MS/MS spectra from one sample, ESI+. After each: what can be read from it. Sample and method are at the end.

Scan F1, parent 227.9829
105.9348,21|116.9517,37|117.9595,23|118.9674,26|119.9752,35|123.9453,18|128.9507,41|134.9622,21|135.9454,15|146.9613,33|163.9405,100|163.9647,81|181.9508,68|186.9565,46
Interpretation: Likely inorganic or metal-containing ion. Estimated probability 0.80. Retention 8.2 min.

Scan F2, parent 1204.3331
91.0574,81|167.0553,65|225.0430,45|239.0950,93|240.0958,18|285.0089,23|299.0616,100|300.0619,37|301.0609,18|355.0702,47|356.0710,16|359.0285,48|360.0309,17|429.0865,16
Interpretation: Likely siloxane background ion. Estimated probability 0.95. Retention 7.8 min.

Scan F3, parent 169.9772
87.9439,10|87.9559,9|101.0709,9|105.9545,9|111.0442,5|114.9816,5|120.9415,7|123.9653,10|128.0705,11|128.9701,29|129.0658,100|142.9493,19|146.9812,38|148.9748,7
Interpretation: Likely inorganic or metal-containing ion. Estimated probability 0.80. Retention 8.2 min.

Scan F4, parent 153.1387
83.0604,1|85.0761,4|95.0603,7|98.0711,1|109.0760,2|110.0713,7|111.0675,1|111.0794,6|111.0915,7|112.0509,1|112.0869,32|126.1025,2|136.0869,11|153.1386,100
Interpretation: Ion formula probably C9H17N2+. This spectrum alone may not be enough to confirm it. Retention 7.4 min.

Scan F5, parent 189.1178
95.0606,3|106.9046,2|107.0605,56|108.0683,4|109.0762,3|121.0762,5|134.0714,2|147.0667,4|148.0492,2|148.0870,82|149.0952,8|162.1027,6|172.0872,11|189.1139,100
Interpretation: No confident formula. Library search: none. Retention 7.0 min.

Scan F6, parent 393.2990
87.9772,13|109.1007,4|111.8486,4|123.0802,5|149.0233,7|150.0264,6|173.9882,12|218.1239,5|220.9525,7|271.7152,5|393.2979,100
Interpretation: Ion formula probably C22H42NaO4+. Another ion of the same compound would help confirm this. Retention 7.1 min.

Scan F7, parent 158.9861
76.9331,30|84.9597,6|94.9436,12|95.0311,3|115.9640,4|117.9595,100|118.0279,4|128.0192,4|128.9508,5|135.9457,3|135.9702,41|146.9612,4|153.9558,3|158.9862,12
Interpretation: Likely inorganic or metal-containing ion. Estimated probability 0.80. Retention 8.1 min.

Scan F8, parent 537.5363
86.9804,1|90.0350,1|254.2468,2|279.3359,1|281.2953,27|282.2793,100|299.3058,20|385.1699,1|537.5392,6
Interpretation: Tentatively N-[2-(hexadecanoylamino)ethyl]hexadecanamide, CCCCCCCCCCCCCCCC(=O)NCCNC(=O)CCCCCCCCCCCCCCC or a related isomer (C34H68N2O2, [M+H]+). Estimated probability 0.61. Retention 7.8 min.
Chance of each structure for C34H68N2O2 [M+H]+: N-[2-(hexadecanoylamino)ethyl]hexadecanamide, CCCCCCCCCCCCCCCC(=O)NCCNC(=O)CCCCCCCCCCCCCCC 61%; 2-hexyl-N-[2-(2-hexyldecanoylamino)ethyl]decanamide, CCCCCCCCC(CCCCCC)C(=O)NCCNC(=O)C(CCCCCC)CCCCCCCC 4%; other 35%
Annotated peaks: 537.5392 precursor; 299.3058 C18H39N2O+; 282.2793 C18H36NO+; 281.2953 C18H37N2+

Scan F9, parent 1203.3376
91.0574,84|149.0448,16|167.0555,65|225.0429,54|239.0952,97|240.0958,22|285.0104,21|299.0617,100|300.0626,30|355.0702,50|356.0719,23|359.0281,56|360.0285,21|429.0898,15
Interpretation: Likely siloxane background ion. Estimated probability 0.95. Retention 7.9 min.

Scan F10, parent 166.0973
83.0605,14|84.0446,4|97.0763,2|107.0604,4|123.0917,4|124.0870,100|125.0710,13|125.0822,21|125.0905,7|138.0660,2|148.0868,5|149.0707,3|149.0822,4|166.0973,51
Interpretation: C8H12N3O+; most likely C8H11N3O as [M+H]+. No structure assigned. Estimated probability 0.89. Retention 7.1 min.
Chance of each structure for C8H11N3O [M+H]+: N-(2,5-dimethylpyrimidin-4-yl)acetamide, CC(=O)Nc1nc(C)ncc1C (in silico) 9%; CC(=O)Nc1cnc(C)nc1C (in silico) 4%; CC(=O)Nc1nc(C)cnc1C (in silico) 4%; other 83%
Annotated peaks: 166.0973 precursor; 148.0868 C8H10N3+ (loss of H2O); 125.0710 C6H9N2O+ (loss of C2H3N); 124.0870 C6H10N3+ (loss of C2H2O); 123.0917 C7H11N2+ (loss of HNCO); 83.0605 C4H7N2+ (loss of C4H5NO)

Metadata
Instrument: Q Exactive
Study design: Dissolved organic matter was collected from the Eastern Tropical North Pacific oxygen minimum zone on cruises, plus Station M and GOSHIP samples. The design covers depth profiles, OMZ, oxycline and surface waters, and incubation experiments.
Run type: pooled QC
Method: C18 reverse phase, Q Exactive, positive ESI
Data set: Lab ETNP 2017 and 2018
Accession: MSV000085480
